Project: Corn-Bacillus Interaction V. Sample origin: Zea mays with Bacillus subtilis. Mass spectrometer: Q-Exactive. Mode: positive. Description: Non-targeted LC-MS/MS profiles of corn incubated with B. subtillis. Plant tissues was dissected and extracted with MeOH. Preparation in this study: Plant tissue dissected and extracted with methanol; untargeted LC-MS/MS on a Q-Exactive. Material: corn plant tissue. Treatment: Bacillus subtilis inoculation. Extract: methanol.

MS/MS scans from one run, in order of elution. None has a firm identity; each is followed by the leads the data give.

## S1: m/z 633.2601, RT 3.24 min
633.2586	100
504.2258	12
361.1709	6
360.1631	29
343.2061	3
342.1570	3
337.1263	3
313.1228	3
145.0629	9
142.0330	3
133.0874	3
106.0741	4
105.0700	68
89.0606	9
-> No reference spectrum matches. No formula scored well. Small ions: 105.0700 C8H9+, 89.0606 C4H9O2+.

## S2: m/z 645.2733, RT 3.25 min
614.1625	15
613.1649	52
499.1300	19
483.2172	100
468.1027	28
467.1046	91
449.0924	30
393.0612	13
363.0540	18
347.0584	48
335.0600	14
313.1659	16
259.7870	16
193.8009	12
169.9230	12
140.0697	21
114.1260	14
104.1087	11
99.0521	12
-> Ion C28H46NaO15+, likely [M+Na]+ of C28H46O15; structure open. This ion alone may not settle the call. Estimated probability 0.90.
Peak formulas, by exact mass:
  313.1659 = C16H25O6+
  347.0584 = C11H16NaO11+
  467.1046 = C17H23O15+
  483.2172 = C22H36NaO10+

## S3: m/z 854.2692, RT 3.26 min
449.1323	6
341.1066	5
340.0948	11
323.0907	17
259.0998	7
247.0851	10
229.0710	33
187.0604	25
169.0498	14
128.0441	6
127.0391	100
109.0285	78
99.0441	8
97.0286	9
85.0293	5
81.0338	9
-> Best ion formula, uncertain: C38H48NO21+. Estimated probability 0.51.
Peak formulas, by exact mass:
  81.0338 = C5H5O+
  85.0293 = C4H5O2+
  97.0286 = C5H5O2+
  99.0441 = C5H7O2+
  109.0285 = C6H5O2+
  127.0391 = C6H7O3+
  169.0498 = C8H9O4+
  187.0604 = C8H11O5+
  229.0710 = C10H13O6+
  323.0907 = C19H15O5+
  341.1066 = C12H21O11+

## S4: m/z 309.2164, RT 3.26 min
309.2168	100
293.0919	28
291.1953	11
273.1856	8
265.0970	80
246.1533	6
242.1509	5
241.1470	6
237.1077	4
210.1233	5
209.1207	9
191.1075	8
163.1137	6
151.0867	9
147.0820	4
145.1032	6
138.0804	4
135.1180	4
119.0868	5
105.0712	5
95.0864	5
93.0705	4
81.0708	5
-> Best ion formula, uncertain: C17H29N2O3+. A better scan would help confirm this. Some main peaks are unassigned, so the spectrum may be mixed.

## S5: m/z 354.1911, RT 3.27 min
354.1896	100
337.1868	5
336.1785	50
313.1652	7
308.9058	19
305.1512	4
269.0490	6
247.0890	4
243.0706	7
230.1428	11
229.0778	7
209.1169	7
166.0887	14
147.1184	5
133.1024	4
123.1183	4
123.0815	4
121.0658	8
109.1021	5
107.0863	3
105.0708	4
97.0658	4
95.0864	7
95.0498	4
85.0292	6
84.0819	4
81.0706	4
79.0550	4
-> Best ion formula, uncertain: C18H28NO6+. This ion alone may not settle the call. Estimated probability 0.79.
Peak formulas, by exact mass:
  79.0550 = C6H7+
  81.0706 = C6H9+
  85.0292 = C4H5O2+
  95.0498 = C6H7O+
  95.0864 = C7H11+
  97.0658 = C6H9O+
  105.0708 = C8H9+
  107.0863 = C8H11+
  109.1021 = C8H13+
  121.0658 = C8H9O+
  123.0815 = C8H11O+
  209.1169 = C12H17O3+
  313.1652 = C16H25O6+ (loss of C2H3N)
  336.1785 = C18H26NO5+ (loss of H2O)
  354.1896 = C18H28NO6+ precursor

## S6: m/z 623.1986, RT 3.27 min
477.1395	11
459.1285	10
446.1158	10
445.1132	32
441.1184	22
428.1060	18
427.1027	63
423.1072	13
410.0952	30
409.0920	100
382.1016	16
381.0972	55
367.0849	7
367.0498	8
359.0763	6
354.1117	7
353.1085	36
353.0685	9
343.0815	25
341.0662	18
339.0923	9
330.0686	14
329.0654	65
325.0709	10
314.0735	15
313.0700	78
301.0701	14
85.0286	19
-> Ion C29H35O15+, likely [M+H]+ of C29H34O15; structure open. Estimated probability 0.92.
Peak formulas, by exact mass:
  85.0286 = C4H5O2+
  301.0701 = C16H13O6+
  313.0700 = C17H13O6+
  325.0709 = C18H13O6+
  329.0654 = C17H13O7+
  339.0923 = C12H19O11+
  341.0662 = C18H13O7+
  343.0815 = C18H15O7+
  353.1085 = C13H21O11+
  359.0763 = C18H15O8+
  367.0498 = C12H15O13+
  367.0849 = C13H19O12+
  381.0972 = C21H17O7+
  427.1027 = C22H19O9+
  441.1184 = C23H21O9+
  445.1132 = C22H21O10+
  459.1285 = C23H23O10+
  477.1395 = C23H25O11+

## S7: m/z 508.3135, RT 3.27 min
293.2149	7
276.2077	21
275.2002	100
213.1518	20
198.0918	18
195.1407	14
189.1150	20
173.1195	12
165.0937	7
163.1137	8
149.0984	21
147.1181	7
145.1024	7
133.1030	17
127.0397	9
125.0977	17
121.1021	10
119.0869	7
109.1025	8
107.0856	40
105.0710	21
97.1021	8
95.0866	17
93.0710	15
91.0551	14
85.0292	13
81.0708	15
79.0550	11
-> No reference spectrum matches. No formula scored well. Small ions: 127.0397 C6H7O3+, 121.1021 C9H13+, 107.0856 C8H11+, 105.0710 C8H9+, 97.1021 C7H13+, 95.0866 C7H11+, 93.0710 C7H9+, 91.0551 C7H7+, 85.0292 C4H5O2+, 81.0708 C6H9+, 79.0550 C6H7+.

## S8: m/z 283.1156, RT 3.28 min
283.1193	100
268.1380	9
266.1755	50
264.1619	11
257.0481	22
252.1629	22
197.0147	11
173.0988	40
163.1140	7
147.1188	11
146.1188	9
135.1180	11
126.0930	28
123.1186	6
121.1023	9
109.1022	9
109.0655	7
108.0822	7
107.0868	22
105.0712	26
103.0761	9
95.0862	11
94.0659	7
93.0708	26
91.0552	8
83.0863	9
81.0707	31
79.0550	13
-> Best ion formula, uncertain: C12H20NaO6+.

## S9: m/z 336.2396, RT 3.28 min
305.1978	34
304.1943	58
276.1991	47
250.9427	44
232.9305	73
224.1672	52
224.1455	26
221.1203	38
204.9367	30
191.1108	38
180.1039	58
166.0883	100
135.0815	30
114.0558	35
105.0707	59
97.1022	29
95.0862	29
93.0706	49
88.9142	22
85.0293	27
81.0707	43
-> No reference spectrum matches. No formula scored well. Neutral losses: CH5N to 305.1978. Small ions: 135.0815 C9H11O+, 114.0558 C5H8NO2+, 105.0707 C8H9+, 97.1022 C7H13+, 95.0862 C7H11+, 93.0706 C7H9+, 85.0293 C4H5O2+, 81.0707 C6H9+.

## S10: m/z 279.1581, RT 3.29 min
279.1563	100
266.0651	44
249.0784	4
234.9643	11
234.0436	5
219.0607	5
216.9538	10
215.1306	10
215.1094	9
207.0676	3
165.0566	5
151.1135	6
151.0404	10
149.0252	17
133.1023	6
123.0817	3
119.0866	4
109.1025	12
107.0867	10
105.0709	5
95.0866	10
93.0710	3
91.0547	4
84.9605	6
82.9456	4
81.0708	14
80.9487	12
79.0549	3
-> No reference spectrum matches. No formula scored well. Small ions: 107.0867 C8H11+, 95.0866 C7H11+, 93.0710 C7H9+, 91.0547 C7H7+, 81.0708 C6H9+, 79.0549 C6H7+.

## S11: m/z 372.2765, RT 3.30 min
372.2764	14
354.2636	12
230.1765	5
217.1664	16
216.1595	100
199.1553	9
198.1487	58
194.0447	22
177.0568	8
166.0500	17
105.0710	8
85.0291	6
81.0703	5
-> Best ion formula, uncertain: C20H38NO5+. This spectrum alone may not be enough to confirm it. Estimated probability 0.54.
Peak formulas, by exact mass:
  81.0703 = C6H9+
  85.0291 = C4H5O2+
  105.0710 = C8H9+
  166.0500 = C8H8NO3+
  198.1487 = C11H20NO2+
  216.1595 = C11H22NO3+
  230.1765 = C12H24NO3+
  354.2636 = C20H36NO4+ (loss of H2O)
  372.2764 = C20H38NO5+ precursor

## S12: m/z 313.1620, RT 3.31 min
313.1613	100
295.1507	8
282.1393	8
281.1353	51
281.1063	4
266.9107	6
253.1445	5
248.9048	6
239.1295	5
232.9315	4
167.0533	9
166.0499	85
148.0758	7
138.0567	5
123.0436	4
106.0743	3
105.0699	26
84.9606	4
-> Best ion formula, uncertain: C14H26NaO6+. A better scan would help confirm this.

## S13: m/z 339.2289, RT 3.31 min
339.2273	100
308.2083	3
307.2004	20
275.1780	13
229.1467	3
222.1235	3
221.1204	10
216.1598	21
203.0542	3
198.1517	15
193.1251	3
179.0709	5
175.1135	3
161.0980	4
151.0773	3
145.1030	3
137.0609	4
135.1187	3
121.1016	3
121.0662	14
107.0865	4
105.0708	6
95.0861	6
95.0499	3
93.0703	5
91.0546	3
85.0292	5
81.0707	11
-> Best ion formula, uncertain: C21H32NaO2+. This ion alone may not settle the call.

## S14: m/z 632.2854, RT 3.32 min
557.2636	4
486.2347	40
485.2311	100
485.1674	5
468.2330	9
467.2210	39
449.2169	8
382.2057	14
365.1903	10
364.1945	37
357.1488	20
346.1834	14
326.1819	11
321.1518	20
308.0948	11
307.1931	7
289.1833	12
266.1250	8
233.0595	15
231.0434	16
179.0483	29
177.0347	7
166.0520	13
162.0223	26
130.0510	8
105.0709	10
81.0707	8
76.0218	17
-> Ion C28H46N3O11S+, likely [M+H]+ of C28H45N3O11S; structure open. Class: Carboxylic acids and derivatives. A better scan would help confirm this. Estimated probability 0.79.
Peak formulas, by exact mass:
  76.0218 = C2H6NS+
  81.0707 = C6H9+
  105.0709 = C8H9+
  162.0223 = C5H8NO3S+
  166.0520 = C11H6N2+•
  266.1250 = C10H20NO7+
  289.1833 = C15H29O3S+
  307.1931 = C15H31O4S+
  321.1518 = C18H25O3S+
  326.1819 = C13H28NO8+

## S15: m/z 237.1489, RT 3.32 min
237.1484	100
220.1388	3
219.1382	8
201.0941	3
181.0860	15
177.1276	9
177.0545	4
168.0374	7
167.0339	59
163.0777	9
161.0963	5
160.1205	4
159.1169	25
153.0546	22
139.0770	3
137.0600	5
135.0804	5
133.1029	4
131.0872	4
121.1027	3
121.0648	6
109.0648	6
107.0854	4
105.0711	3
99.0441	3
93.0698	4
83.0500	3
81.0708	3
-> Ion C14H21O3+, likely [M+H]+ of C14H20O3; structure open. A better scan would help confirm this. Estimated probability 0.72.
Peak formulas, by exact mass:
  81.0708 = C6H9+
  83.0500 = C5H7O+
  93.0698 = C7H9+
  99.0441 = C5H7O2+
  107.0854 = C8H11+
  109.0648 = C7H9O+
  121.0648 = C8H9O+
  135.0804 = C9H11O+
  137.0600 = C8H9O2+
  153.0546 = C8H9O3+ (loss of C6H12)
  159.1169 = C12H15+ (loss of C2H6O3)
  161.0963 = C11H13O+ (loss of C3H8O2)
  177.1276 = C12H17O+ (loss of C2H4O2)
  181.0860 = C10H13O3+ (loss of C4H8)
  219.1382 = C14H19O2+ (loss of H2O)
  237.1484 = C14H21O3+ precursor
